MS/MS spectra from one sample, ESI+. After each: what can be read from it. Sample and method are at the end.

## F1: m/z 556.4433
moz: 117.091 | relInt: 7 | assignment: C6H13O2+; moz: 131.066 | relInt: 8; moz: 133.085 | relInt: 100 | assignment: C6H13O3+; moz: 134.088 | relInt: 12; moz: 169.194 | relInt: 19 | assignment: C12H25+; moz: 177.112 | relInt: 64; moz: 178.115 | relInt: 7; moz: 213.221 | relInt: 14 | assignment: C14H29O+; moz: 221.138 | relInt: 12 | assignment: C10H21O5+; moz: 239.149 | relInt: 7 | assignment: C10H23O6+; moz: 257.247 | relInt: 25 | assignment: C16H33O2+; moz: 301.276 | relInt: 11; moz: 327.200 | relInt: 9 | assignment: C14H31O8+; moz: 371.226 | relInt: 14 | assignment: C16H35O9+ loss of C12H27N; moz: 372.227 | relInt: 8; moz: 495.390 | relInt: 6 | assignment: C26H55O8+ loss of C2H7NO; moz: 539.415 | relInt: 34 | assignment: C28H59O9+ loss of NH3; moz: 540.419 | relInt: 10
Call: [M+NH4]+ of C28H58O9; a weak lead is Octaethylene glycol monododecyl ether, CCCCCCCCCCCCOCCOCCOCCOCCOCCOCCOCCOCCO or something close to it. Class: Organooxygen compounds. It comes off at 521 s.
Candidates for C28H58O9 [M+NH4]+, with the chance of each: 0.60 Octaethylene glycol monododecyl ether, CCCCCCCCCCCCOCCOCCOCCOCCOCCOCCOCCOCCO | 0.40 not listed

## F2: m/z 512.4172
moz: 111.116 | relInt: 7 | assignment: C8H15+; moz: 117.091 | relInt: 6 | assignment: C6H13O2+; moz: 133.085 | relInt: 100 | assignment: C6H13O3+; moz: 134.089 | relInt: 12; moz: 151.093 | relInt: 6; moz: 169.196 | relInt: 27 | assignment: C12H25+; moz: 170.199 | relInt: 8; moz: 177.112 | relInt: 69; moz: 178.115 | relInt: 11; moz: 213.220 | relInt: 13 | assignment: C14H29O+; moz: 239.147 | relInt: 12 | assignment: C10H23O6+; moz: 257.247 | relInt: 16 | assignment: C16H33O2+; moz: 283.176 | relInt: 17 | assignment: C12H27O7+; moz: 301.272 | relInt: 8; moz: 327.201 | relInt: 23 | assignment: C14H31O8+ loss of C12H27N; moz: 328.204 | relInt: 7; moz: 495.391 | relInt: 21 | assignment: C26H55O8+ loss of NH3; moz: 496.396 | relInt: 12
Call: [M+NH4]+ of C26H54O8; a weak lead is Dodecylheptaglycol, CCCCCCCCCCCCOCCOCCOCCOCCOCCOCCOCCO or something close to it. Class: Organooxygen compounds. It comes off at 522 s.
Candidates for C26H54O8 [M+NH4]+, with the chance of each: 0.64 Dodecylheptaglycol, CCCCCCCCCCCCOCCOCCOCCOCCOCCOCCOCCO | 0.36 not listed

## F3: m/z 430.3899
moz: 311.295 | relInt: 100 | assignment: C20H39O2+ loss of C5H13NO2; moz: 312.297 | relInt: 26; moz: 313.303 | relInt: 3; moz: 430.389 | relInt: 9 | assignment: precursor
Call: [M]+ of C25H52NO4; a weak lead is bis(2-hydroxyethyl)-methyl-(2-octadecanoyloxyethyl)azanium, CCCCCCCCCCCCCCCCCC(=O)OCC[N+](C)(CCO)CCO or something close to it. It comes off at 534 s.
Candidates, with the chance of each: 0.62 bis(2-hydroxyethyl)-methyl-(2-octadecanoyloxyethyl)azanium, CCCCCCCCCCCCCCCCCC(=O)OCC[N+](C)(CCO)CCO as [M]+ | 0.04 2-(2-prop-2-enoxyethoxy)ethyl octadecanoate, C=CCOCCOCCOC(=O)CCCCCCCCCCCCCCCCC as [M+NH4]+ | 0.03 2-[2-[2-(methylamino)ethoxy]ethoxy]ethyl octadecanoate, CCCCCCCCCCCCCCCCCC(=O)OCCOCCOCCNC as [M+H]+ | 0.31 not listed

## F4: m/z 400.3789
moz: 311.294 | relInt: 100 | assignment: C20H39O2+ loss of C4H11NO; moz: 312.297 | relInt: 19; moz: 341.303 | relInt: 2; moz: 400.379 | relInt: 12 | assignment: precursor
Call: [M]+ of C24H50NO3; a weak lead is 2-hydroxyethyl-dimethyl-(2-octadecanoyloxyethyl)azanium, CCCCCCCCCCCCCCCCCC(=O)OCC[N+](C)(C)CCO or something close to it. It comes off at 546 s.
Candidates for C24H50NO3 [M]+, with the chance of each: 0.59 2-hydroxyethyl-dimethyl-(2-octadecanoyloxyethyl)azanium, CCCCCCCCCCCCCCCCCC(=O)OCC[N+](C)(C)CCO | 0.41 not listed

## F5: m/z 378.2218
moz: 105.068 | relInt: 14 | assignment: C8H9+; moz: 106.074 | relInt: 2; moz: 165.068 | relInt: 3 | assignment: C13H9+; moz: 179.083 | relInt: 4; moz: 182.096 | relInt: 37 | assignment: C13H12N+ loss of C15H16; moz: 183.098 | relInt: 5; moz: 196.110 | relInt: 4 | assignment: C14H14N+ loss of C14H14; moz: 258.123 | relInt: 3; moz: 274.154 | relInt: 2; moz: 362.190 | relInt: 4 | assignment: C27H24N+ loss of CH4; moz: 378.221 | relInt: 100 | assignment: precursor
Call: Tentatively 4-(1-phenylethyl)-N-[4-(1-phenylethyl)phenyl]aniline, CC(c1ccccc1)c1ccc(Nc2ccc(C(C)c3ccccc3)cc2)cc1 (C28H27N, [M+H]+). It comes off at 598 s.
Candidates for C28H27N [M+H]+, with the chance of each: 0.67 4-(1-phenylethyl)-N-[4-(1-phenylethyl)phenyl]aniline, CC(c1ccccc1)c1ccc(Nc2ccc(C(C)c3ccccc3)cc2)cc1 | 0.33 not listed

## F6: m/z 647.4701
moz: 133.085 | relInt: 3 | assignment: C6H13O3+; moz: 606.390 | relInt: 3; moz: 647.470 | relInt: 100 | assignment: precursor
Call: Ion C33H68NaO10+, likely [M+Na]+ of C33H68O10; structure open. This scan alone may not settle the call. It comes off at 601 s.
Candidates for C33H68O10 [M+Na]+, with the chance of each: 0.17 CCCCCCCCCCCCCCCOCCOCCOCCOCCOCCOCCOCCOCCOCCO | 0.07 CCCCCCCCCCCCOCC(C)OCC(C)OCC(C)OCCOCCOCCOCCOCCOCCO | 0.06 CCCCCCCCCCCCCOCCOCCOCCOCCOCCOCCOCCOCCOCCOCC | 0.70 not listed

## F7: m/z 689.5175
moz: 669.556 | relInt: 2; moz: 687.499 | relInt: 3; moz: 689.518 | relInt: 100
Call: Best ion formula, uncertain: C38H74O8P+. This scan alone may not settle the call. It comes off at 677 s.

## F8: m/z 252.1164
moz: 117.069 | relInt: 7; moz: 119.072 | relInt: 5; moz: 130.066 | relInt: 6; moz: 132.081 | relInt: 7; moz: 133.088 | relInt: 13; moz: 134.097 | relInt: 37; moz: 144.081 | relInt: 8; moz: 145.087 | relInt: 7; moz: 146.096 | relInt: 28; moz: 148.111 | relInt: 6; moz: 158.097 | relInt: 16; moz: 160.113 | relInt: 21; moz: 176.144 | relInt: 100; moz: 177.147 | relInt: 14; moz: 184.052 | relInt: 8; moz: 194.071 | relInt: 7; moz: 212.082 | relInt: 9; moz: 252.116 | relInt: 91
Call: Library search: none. Tentative formulas, best first: C12H18N3OS+ 0.31. It comes off at 853 s.

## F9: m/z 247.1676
moz: 107.060 | relInt: 9 | assignment: C6H7N2+ loss of C6H12N4; moz: 124.087 | relInt: 100 | assignment: C6H10N3+ loss of C6H9N3; moz: 125.089 | relInt: 5; moz: 148.087 | relInt: 35 | assignment: C8H10N3+ loss of C4H9N3; moz: 149.088 | relInt: 2; moz: 165.113 | relInt: 15 | assignment: C8H13N4+ loss of C4H6N2; moz: 189.113 | relInt: 4 | assignment: C10H13N4+ loss of C2H6N2; moz: 206.140 | relInt: 2
Call: Best ion formula, uncertain: C12H19N6+. It comes off at 854 s.

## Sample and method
Organism listed for the study: Homo sapiens
Instrument: maXis
Health: asthma
Material: child mattress dust
Dataset: Mattress Dust
